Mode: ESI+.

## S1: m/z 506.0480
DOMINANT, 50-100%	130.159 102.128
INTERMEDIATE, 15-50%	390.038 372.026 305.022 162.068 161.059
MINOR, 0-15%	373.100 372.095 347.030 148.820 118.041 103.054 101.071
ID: Small ions: 130.159 C8H20N+, 103.054 C8H7+, 102.128 C6H16N+, 101.071 C4H9N2O+. Elutes at 9.1 min.

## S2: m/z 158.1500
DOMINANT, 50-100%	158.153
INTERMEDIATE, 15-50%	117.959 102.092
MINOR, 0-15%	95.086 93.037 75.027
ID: Not annotated. Elutes at 10.6 min.

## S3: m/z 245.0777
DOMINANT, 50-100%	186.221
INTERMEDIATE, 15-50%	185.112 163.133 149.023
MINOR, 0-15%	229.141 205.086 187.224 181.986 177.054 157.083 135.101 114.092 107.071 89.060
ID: Tentative composition C12H14NaO4+. Some main peaks are unassigned, so the spectrum may be mixed. Elutes at 12.1 min.

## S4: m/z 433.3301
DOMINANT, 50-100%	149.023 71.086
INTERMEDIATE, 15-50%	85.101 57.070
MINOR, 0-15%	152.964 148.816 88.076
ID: Likely formula C27H44O4 ([M+H]+, ion C27H45O4+). Class: Benzene and substituted derivatives. Elutes at 13.5 min.
Possible structures for C27H44O4 [M+H]+ (probability): 14% CC(C)CCCCCCCOC(=O)c1ccccc1C(=O)OCCCCCCC(C)C; 9% 2-O-decyl 1-O-nonyl benzene-1,2-dicarboxylate, CCCCCCCCCCOC(=O)c1ccccc1C(=O)OCCCCCCCCC; 77% other
Peaks: 57.070 C4H9+; 71.086 C5H11+; 85.101 C6H13+; 149.023 C8H5O3+

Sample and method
The study covers: Bacteria, Fungi
Mass spectrometer: Q Exactive Plus
Material: building material coupon swab
Setting: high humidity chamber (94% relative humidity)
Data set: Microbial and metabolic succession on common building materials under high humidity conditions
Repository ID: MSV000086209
